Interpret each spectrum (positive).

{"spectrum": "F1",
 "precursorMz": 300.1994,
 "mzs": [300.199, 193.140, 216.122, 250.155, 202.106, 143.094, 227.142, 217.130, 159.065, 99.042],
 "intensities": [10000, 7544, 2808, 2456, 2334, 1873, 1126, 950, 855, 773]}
Not annotated. It comes off at 2.0 min.

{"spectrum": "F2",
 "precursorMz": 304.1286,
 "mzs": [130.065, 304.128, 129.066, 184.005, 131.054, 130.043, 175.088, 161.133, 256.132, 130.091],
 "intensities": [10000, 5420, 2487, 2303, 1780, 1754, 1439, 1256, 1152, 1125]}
Likely formula C15H17N3O4 ([M+H]+, ion C15H18N3O4+). A better scan would help confirm this. It comes off at 2.0 min.
Peak formulas, by exact mass: 129.066 C5H9N2O2+; 130.065 C9H8N+; 304.128 C15H18N3O4+ (precursor)
Chance of each structure for C15H17N3O4 [M+H]+: indol-3-ylacetylglutamine, NC(=O)CCC(NC(=O)Cc1c[nH]c2ccccc12)C(=O)O, p=29%; something else, p=71%

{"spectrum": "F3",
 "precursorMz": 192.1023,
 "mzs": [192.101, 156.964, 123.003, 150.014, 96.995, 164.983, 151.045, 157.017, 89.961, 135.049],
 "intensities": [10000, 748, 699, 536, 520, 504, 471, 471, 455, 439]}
Composition C11H14NO2+; not identified further. A better scan would help confirm this. It comes off at 2.0 min.

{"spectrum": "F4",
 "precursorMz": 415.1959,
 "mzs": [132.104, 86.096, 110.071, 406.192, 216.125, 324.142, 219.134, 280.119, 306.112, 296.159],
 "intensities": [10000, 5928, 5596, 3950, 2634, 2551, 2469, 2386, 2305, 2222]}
By mass alone: 110.071 C5H8N3+, 86.096 C5H12N+. It comes off at 2.1 min.

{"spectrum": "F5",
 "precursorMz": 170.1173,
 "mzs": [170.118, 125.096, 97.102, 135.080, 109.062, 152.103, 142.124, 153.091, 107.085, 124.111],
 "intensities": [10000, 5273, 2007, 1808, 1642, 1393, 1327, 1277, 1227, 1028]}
Likely formula C9H15NO2 ([M+H]+, ion C9H16NO2+). It comes off at 2.1 min.

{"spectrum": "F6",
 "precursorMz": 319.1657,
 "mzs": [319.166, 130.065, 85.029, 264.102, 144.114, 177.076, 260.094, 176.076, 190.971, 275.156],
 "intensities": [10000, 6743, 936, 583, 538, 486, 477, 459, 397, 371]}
Likely formula C17H22N2O4 ([M+H]+, ion C17H23N2O4+). A better scan would help confirm this. It comes off at 2.1 min.
Peak formulas, by exact mass: 85.029 C4H5O2+; 130.065 C9H8N+; 319.166 C17H23N2O4+ (precursor)
Chance of each structure for C17H22N2O4 [M+H]+: C[N+](C)(C)CC(CC(=O)[O-])OC(=O)Cc1c[nH]c2ccccc12, p=14%; something else, p=86%

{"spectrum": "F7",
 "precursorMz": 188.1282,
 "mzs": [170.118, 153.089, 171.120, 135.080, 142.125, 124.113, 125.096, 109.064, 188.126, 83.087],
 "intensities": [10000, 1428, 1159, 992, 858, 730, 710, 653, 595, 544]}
Composition C9H18NO3+; not identified further. A better scan would help confirm this. It comes off at 2.1 min.

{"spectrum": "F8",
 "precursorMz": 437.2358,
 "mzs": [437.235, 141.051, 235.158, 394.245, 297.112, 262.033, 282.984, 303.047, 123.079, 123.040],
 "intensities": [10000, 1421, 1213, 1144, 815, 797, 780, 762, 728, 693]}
Composition C18H38NaO10+; not identified further. This ion alone may not settle the call. It comes off at 2.1 min.

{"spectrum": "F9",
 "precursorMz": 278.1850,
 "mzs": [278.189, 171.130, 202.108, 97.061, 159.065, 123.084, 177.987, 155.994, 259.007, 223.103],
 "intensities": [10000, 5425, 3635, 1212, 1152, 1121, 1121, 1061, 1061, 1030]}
No annotation. It comes off at 2.1 min.

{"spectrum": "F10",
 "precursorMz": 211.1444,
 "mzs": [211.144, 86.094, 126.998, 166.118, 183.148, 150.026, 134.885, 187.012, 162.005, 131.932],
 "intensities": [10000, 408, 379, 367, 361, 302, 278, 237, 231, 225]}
Tentative composition C11H19N2O2+. It comes off at 2.2 min.

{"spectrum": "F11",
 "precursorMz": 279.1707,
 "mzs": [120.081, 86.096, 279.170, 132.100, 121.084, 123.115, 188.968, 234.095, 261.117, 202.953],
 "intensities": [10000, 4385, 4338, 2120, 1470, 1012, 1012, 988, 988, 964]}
Likely formula C15H22N2O3 ([M+H]+, ion C15H23N2O3+). Class: Carboxylic acids and derivatives. It comes off at 2.2 min.
Peak formulas, by exact mass: 86.096 C5H12N+; 120.081 C8H10N+; 279.170 C15H23N2O3+ (precursor)

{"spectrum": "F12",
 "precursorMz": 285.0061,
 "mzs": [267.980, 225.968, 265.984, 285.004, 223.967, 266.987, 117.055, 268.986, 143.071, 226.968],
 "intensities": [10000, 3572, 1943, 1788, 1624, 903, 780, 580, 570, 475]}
Reads as inorganic or metal-containing ion. A better scan would help confirm this. It comes off at 2.2 min.

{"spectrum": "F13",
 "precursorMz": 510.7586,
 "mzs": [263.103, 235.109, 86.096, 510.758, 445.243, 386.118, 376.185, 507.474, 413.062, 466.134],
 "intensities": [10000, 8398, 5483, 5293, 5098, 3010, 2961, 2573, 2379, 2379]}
By mass alone: 86.096 C5H12N+. It comes off at 2.2 min.

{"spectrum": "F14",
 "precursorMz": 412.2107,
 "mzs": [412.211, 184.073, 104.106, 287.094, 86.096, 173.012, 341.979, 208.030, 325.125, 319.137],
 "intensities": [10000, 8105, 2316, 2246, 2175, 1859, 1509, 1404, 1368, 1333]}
By mass alone: 104.106 C5H14NO+, 86.096 C5H12N+. It comes off at 2.2 min.

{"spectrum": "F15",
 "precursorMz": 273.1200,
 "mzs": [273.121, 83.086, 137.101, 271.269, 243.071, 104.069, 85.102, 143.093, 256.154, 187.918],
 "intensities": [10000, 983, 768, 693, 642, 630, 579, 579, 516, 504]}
No confident match or formula. It comes off at 2.3 min.

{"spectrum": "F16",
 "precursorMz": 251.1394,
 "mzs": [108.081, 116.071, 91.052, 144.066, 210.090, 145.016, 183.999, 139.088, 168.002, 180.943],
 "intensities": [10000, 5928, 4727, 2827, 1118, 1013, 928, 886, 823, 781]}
Tentatively Lacosamide, COCC(NC(C)=O)C(=O)NCc1ccccc1 (C13H18N2O3, [M+H]+). Class: Carboxylic acids and derivatives. It comes off at 2.3 min.
Peak formulas, by exact mass: 108.081 C7H10N+; 116.071 C5H10NO2+
Chance of each structure for C13H18N2O3 [M+H]+: Lacosamide, COCC(NC(C)=O)C(=O)NCc1ccccc1, p=56%; something else, p=44%

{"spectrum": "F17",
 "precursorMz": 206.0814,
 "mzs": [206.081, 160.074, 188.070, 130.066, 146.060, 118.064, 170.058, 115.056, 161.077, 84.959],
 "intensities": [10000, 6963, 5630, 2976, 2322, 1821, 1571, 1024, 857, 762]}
[M+H]+ of C11H11NO3; probably Indolelactic acid, O=C(O)C(O)Cc1c[nH]c2ccccc12 or a near isomer. It comes off at 2.4 min.
Peak formulas, by exact mass: 118.064 C8H8N+ (C3H4O3 lost); 146.060 C9H8NO+ (C2H4O2 lost); 160.074 C10H10NO+ (CH2O2 lost); 188.070 C11H10NO2+ (H2O lost); 206.081 C11H12NO3+ (precursor)
Chance of each structure for C11H11NO3 [M+H]+: Indolelactic acid, O=C(O)C(O)Cc1c[nH]c2ccccc12, p=43%; something else, p=57%

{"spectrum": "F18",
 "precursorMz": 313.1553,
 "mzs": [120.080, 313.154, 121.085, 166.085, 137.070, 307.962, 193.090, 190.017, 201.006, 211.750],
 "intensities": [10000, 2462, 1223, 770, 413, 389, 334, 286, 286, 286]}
Tentatively Phe-Phe, NC(Cc1ccccc1)C(=O)NC(Cc1ccccc1)C(=O)O or a related isomer (C18H20N2O3, [M+H]+). Class: Carboxylic acids and derivatives. A better scan would help confirm this. It comes off at 2.4 min.
Peak formulas, by exact mass: 120.080 C8H10N+; 137.070 C7H9N2O+; 313.154 C18H21N2O3+ (precursor)
Chance of each structure for C18H20N2O3 [M+H]+: Phe-Phe, NC(Cc1ccccc1)C(=O)NC(Cc1ccccc1)C(=O)O, p=52%; Cc1ccc(NC(=O)NC(Cc2ccccc2)C(=O)O)cc1C, p=4%; something else, p=44%

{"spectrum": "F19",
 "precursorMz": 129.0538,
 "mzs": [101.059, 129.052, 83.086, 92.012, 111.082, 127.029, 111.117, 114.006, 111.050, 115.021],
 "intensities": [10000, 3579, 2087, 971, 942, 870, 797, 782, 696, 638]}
Precursor loses CO to 101.059. By mass alone: 101.059 C5H9O2+. It comes off at 2.4 min.

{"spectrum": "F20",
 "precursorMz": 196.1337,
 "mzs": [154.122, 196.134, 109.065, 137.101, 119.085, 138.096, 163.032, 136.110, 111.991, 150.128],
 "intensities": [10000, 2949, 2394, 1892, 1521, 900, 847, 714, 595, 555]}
Tentative composition C11H18NO2+. It comes off at 2.5 min.
Peak formulas, by exact mass: 109.065 C7H9O+ (C4H9NO lost); 119.085 C9H11+ (C2H7NO2 lost); 150.128 C10H16N+ (CH2O2 lost); 154.122 C9H16NO+ (C2H2O lost); 196.134 C11H18NO2+ (precursor)

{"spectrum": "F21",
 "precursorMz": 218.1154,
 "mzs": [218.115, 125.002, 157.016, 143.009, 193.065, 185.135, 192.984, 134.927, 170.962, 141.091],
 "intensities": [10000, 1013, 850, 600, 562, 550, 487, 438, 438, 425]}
Tentative composition C11H17NNaO2+. This ion alone may not settle the call. It comes off at 2.5 min.

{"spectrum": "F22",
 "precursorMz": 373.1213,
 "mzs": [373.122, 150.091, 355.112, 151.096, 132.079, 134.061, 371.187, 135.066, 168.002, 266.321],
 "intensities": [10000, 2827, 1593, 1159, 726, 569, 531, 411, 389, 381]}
Tentatively Hydroxypioglitazone, CC(O)c1ccc(CCOc2ccc(CC3SC(=O)NC3=O)cc2)nc1 (C19H20N2O4S, [M+H]+). It comes off at 2.5 min.

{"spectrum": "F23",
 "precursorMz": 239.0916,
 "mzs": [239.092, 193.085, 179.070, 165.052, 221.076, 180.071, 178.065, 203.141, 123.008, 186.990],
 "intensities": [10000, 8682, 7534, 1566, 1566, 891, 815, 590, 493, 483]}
Precursor loses CH2O2 to 193.085, C2H4O2 to 179.070. It comes off at 2.6 min.

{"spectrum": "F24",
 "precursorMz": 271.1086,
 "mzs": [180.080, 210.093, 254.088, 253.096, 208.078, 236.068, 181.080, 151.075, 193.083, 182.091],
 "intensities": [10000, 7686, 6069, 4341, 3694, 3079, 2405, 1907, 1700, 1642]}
Tentative composition C15H15N2O3+. A better scan would help confirm this. It comes off at 2.6 min.

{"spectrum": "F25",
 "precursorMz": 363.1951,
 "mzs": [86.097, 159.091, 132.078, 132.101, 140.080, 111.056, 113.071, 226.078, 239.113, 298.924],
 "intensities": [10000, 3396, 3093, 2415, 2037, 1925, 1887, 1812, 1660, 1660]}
By mass alone: 159.091 C10H11N2+, 132.101 C6H14NO2+, 113.071 C5H9N2O+. It comes off at 2.7 min.

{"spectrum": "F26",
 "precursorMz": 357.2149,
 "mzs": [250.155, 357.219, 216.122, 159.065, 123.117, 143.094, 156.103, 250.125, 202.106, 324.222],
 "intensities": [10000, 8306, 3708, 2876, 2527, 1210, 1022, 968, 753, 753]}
By mass alone: 123.117 C9H15+. It comes off at 2.8 min.

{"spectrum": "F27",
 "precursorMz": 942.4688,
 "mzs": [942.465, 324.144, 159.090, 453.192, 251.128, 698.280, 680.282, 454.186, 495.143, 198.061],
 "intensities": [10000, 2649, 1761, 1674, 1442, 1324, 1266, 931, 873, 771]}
Tentative composition C43H64N11O13+. It comes off at 2.8 min.
Peak formulas, by exact mass: 324.144 C17H18N5O2+; 942.465 C43H64N11O13+ (precursor)
Chance of each structure for C43H63N11O13 [M+H]+: CC(C)CC(NC(=O)C(CC(C)C)NC(=O)C(CO)NC(=O)C(C)NC(=O)C(CO)NC(=O)C(CCC(=O)O)NC(=O)C(Cc1c[nH]c2ccccc12)NC(=O)C(N)Cc1cnc[nH]1)C(=O)O, p=22%; something else, p=78%

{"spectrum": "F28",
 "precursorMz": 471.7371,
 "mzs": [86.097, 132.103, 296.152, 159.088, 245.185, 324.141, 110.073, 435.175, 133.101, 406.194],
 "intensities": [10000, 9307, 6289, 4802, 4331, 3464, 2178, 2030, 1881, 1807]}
By mass alone: 133.101 C10H13+, 86.097 C5H12N+. It comes off at 2.8 min.

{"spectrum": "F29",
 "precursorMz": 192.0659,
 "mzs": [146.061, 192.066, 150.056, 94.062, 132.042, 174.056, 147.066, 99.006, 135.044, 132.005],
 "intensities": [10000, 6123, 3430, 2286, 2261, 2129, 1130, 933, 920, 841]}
Composition C10H10NO3+; not identified further. A better scan would help confirm this. It comes off at 2.9 min.

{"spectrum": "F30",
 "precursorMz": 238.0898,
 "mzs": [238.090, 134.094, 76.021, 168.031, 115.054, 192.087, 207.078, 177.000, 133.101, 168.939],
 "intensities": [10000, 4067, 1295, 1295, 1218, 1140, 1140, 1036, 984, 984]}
Composition C12H16NO2S+; not identified further. A better scan would help confirm this. It comes off at 2.9 min.

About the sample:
Organism: Homo sapiens
Instrument: maXis 4G
Preparation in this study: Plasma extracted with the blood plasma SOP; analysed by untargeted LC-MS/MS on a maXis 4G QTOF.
This injection: material: blood plasma; clinical group: liver cirrhosis
Data set: Nobel twin study blood plasma
Accession: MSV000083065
